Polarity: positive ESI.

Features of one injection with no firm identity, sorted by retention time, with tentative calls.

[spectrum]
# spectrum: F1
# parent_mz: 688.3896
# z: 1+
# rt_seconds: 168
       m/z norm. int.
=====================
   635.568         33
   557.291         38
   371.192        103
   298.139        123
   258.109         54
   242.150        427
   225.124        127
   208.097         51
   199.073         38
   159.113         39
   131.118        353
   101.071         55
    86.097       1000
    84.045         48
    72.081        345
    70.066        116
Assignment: C30H54N7O11+; most likely C30H53N7O11 as [M+H]+. No structure assigned. Estimated probability 0.74.
Assigned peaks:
70.066 C4H8N+
72.081 C4H10N+
84.045 C4H6NO+
86.097 C5H12N+
101.071 C4H9N2O+
131.118 C6H15N2O+
208.097 C11H14NO3+
225.124 C11H17N2O3+
242.150 C11H20N3O3+
298.139 C13H20N3O5+

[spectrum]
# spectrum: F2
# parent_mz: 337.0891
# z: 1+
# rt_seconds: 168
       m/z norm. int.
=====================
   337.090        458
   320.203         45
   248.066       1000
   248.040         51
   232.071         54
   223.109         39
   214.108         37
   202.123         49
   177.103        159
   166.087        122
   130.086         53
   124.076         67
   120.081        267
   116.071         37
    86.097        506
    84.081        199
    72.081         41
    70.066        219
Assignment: Small ions: 124.076 C7H10NO+, 120.081 C8H10N+, 86.097 C5H12N+, 84.081 C5H10N+, 70.066 C4H8N+. No confident formula. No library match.

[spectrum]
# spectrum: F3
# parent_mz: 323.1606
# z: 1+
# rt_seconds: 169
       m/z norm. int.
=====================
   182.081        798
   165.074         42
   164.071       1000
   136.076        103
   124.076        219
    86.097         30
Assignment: Best ion formula, uncertain: C16H23N2O5+. Estimated probability 0.51.
Assigned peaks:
124.076 C7H10NO+
136.076 C8H10NO+
164.071 C9H10NO2+
182.081 C9H12NO3+

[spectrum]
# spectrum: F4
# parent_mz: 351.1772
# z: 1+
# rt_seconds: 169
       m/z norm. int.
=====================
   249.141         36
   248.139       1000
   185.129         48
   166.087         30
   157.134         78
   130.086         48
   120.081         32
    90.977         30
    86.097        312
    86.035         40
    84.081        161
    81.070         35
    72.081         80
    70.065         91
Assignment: Small ions: 157.134 C8H17N2O+, 86.097 C5H12N+, 84.081 C5H10N+, 72.081 C4H10N+, 70.065 C4H8N+. Candidate ion formulas, none certain: C15H23N6O4+ (score 0.13, explains 90%). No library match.

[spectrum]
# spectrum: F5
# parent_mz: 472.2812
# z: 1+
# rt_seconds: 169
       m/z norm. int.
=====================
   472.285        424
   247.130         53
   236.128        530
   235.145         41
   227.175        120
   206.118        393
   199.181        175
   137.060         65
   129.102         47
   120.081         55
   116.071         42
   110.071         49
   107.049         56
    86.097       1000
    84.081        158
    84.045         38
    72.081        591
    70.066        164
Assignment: C26H38N3O5+; most likely C26H37N3O5 as [M+H]+. No structure assigned. Class: Phenols. A better scan would help confirm this. Estimated probability 0.87.
Possible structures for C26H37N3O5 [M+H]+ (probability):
COc1cc(CCC(=O)NCCCN(CCCCN)C(=O)CCc2ccc(O)cc2)ccc1O (in silico) 0.10
COc1cc(CCC(=O)N(CCCCN)CCCNC(=O)CCc2ccc(O)cc2)ccc1O (in silico) 0.04
not listed 0.86
Assigned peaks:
70.066 C4H8N+
72.081 C4H10N+
84.081 C5H10N+
86.097 C5H12N+
107.049 C7H7O+
110.071 C5H8N3+
116.071 C5H10NO2+
120.081 C8H10N+
129.102 C6H13N2O+
137.060 C8H9O2+
199.181 C11H23N2O+
206.118 C12H16NO2+
227.175 C12H23N2O2+
235.145 C13H19N2O2+
236.128 C13H18NO3+
247.130 C10H19N2O5+
472.285 C26H38N3O5+ precursor

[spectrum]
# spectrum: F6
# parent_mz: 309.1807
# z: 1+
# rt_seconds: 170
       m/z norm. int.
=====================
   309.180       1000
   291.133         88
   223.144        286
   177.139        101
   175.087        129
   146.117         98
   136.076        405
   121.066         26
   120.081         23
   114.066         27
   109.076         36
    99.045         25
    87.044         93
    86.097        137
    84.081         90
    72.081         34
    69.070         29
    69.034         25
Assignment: C16H25N2O4+; most likely C16H24N2O4 as [M+H]+. No structure assigned. Class: Carboxylic acids and derivatives. Estimated probability 0.79.
Assigned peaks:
69.034 C4H5O+
69.070 C5H9+
72.081 C4H10N+
84.081 C5H10N+
86.097 C5H12N+
87.044 C4H7O2+
99.045 C5H7O2+
109.076 C6H9N2+
120.081 C8H10N+
121.066 C8H9O+
136.076 C8H10NO+
146.117 C7H16NO2+
175.087 C10H11N2O+
177.139 C11H17N2+
223.144 C12H19N2O2+
309.180 C16H25N2O4+ precursor

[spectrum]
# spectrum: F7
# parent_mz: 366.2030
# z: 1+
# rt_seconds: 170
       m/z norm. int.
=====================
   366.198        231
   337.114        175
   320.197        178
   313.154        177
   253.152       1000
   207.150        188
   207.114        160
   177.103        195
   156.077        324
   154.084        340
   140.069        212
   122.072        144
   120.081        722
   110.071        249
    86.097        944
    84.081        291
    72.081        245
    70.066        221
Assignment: C18H28N3O5+; most likely C18H27N3O5 as [M+H]+. No structure assigned. Estimated probability 0.78.
Possible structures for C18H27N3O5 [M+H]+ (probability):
Leu-Ser-Phe, CC(C)CC(N)C(=O)NC(CO)C(=O)NC(Cc1ccccc1)C(=O)O 0.30
Ser-Leu-Phe, CC(C)CC(NC(=O)C(N)CO)C(=O)NC(Cc1ccccc1)C(=O)O 0.11
Leu-Phe-Ser, CC(C)CC(N)C(=O)NC(Cc1ccccc1)C(=O)NC(CO)C(=O)O 0.08
Ser-Phe-Ile, CCC(C)C(NC(=O)C(Cc1ccccc1)NC(=O)C(N)CO)C(=O)O 0.03
not listed 0.48
Assigned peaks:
70.066 C4H8N+
72.081 C4H10N+
84.081 C5H10N+
86.097 C5H12N+
110.071 C5H8N3+
120.081 C8H10N+
122.072 C6H8N3+
156.077 C6H10N3O2+
177.103 C10H13N2O+
207.114 C11H15N2O2+
207.150 C12H19N2O+
313.154 C18H21N2O3+
320.197 C17H26N3O3+

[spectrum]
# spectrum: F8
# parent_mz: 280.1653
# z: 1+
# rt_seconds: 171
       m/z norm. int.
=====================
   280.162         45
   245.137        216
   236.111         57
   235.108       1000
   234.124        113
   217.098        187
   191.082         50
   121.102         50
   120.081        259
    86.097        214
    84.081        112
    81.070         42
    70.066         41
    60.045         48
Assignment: Best ion formula, uncertain: C14H22N3O3+. Estimated probability 0.66.
Assigned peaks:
60.045 C2H6NO+
70.066 C4H8N+
81.070 C6H9+
84.081 C5H10N+
86.097 C5H12N+
120.081 C8H10N+
121.102 C9H13+
191.082 C10H11N2O2+
217.098 C12H13N2O2+
234.124 C12H16N3O2+
235.108 C12H15N2O3+

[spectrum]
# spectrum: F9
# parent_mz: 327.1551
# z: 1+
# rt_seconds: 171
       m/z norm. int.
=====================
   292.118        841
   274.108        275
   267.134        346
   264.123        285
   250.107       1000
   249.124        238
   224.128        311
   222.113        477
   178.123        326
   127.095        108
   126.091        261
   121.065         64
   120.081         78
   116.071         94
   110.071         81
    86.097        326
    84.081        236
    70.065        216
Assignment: Best ion formula, uncertain: C15H23N2O6+. Estimated probability 0.52.
Assigned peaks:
70.065 C4H8N+
84.081 C5H10N+
86.097 C5H12N+
116.071 C5H10NO2+
120.081 C8H10N+
121.065 C8H9O+
126.091 C7H12NO+
178.123 C11H16NO+
222.113 C12H16NO3+
224.128 C12H18NO3+
249.124 C13H17N2O3+
250.107 C13H16NO4+
264.123 C14H18NO4+
267.134 C13H19N2O4+
274.108 C15H16NO4+
292.118 C15H18NO5+

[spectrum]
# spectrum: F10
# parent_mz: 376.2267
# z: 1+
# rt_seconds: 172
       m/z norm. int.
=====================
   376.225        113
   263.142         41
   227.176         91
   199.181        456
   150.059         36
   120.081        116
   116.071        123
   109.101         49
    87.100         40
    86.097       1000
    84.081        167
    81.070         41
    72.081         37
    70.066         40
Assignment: [M+H]+ of C17H33N3O4S; a weak lead is Leu-Ile-Met, CCC(C)C(NC(=O)C(N)CC(C)C)C(=O)NC(CCSC)C(=O)O or something close to it. Estimated probability 0.52.
Assigned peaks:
81.070 C6H9+
84.081 C5H10N+
86.097 C5H12N+
109.101 C8H13+
116.071 C5H10NO2+
120.081 C8H10N+
199.181 C11H23N2O+
227.176 C12H23N2O2+
263.142 C11H23N2O3S+
376.225 C17H34N3O4S+ precursor

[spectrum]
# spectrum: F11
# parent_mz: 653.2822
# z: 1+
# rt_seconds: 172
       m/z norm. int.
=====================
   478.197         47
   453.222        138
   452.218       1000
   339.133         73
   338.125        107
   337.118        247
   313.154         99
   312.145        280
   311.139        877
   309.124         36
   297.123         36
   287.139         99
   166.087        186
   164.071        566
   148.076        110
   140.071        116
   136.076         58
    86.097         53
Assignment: Small ions: 140.071 C7H10NO2+, 136.076 C8H10NO+, 86.097 C5H12N+. No confident formula. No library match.

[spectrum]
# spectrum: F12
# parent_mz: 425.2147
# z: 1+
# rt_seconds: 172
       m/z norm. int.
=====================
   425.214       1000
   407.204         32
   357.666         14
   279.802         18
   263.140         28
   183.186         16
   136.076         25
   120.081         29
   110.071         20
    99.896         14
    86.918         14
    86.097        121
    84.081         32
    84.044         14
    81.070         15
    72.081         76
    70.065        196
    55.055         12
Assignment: Best ion formula, uncertain: C18H29N6O6+. The call may need more than this one scan. Estimated probability 0.56.
Possible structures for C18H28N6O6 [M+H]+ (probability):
Ser-Arg-Tyr, NC(N)=NCCCC(NC(=O)C(N)CO)C(=O)NC(Cc1ccc(O)cc1)C(=O)O 0.19
not listed 0.81
Assigned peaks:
55.055 C4H7+
70.065 C4H8N+
72.081 C4H10N+
81.070 C6H9+
84.044 C4H6NO+
84.081 C5H10N+
86.097 C5H12N+
110.071 C5H8N3+
120.081 C8H10N+
136.076 C8H10NO+
183.186 C11H23N2+
263.140 C14H19N2O3+
407.204 C18H27N6O5+
425.214 C18H29N6O6+ precursor

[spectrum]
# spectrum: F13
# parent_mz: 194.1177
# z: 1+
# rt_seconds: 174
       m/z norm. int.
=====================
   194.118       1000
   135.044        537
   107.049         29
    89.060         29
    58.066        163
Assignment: Tentatively (4-carboxyphenyl)methyl-trimethylazanium, C[N+](C)(C)Cc1ccc(C(=O)O)cc1 (C11H16NO2, [M]+). Estimated probability 0.58.
Possible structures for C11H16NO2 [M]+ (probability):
(4-carboxyphenyl)methyl-trimethylazanium, C[N+](C)(C)Cc1ccc(C(=O)O)cc1 0.58
(3-carboxyphenyl)methyl-trimethylazanium, C[N+](C)(C)Cc1cccc(C(=O)O)c1 0.06
not listed 0.36
Assigned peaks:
58.066 C3H8N+
107.049 C7H7O+
135.044 C8H7O2+
194.118 C11H16NO2+ precursor

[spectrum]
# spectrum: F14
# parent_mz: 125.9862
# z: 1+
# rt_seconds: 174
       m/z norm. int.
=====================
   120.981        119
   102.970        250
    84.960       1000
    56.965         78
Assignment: Likely calcium adduct ion: CaC3H4NO2+. Estimated probability 0.65.

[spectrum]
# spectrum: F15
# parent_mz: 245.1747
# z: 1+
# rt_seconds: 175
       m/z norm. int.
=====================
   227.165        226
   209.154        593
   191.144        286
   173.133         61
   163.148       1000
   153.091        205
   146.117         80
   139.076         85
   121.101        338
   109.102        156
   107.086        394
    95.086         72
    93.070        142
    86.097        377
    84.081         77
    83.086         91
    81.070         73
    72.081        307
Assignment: Neutral losses: H2O to 227.165, 2 H2O to 209.154, 3 H2O to 191.144. Small ions: 109.102 C8H13+, 95.086 C7H11+, 86.097 C5H12N+, 84.081 C5H10N+, 83.086 C6H11+, 81.070 C6H9+, 72.081 C4H10N+. No confident formula. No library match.
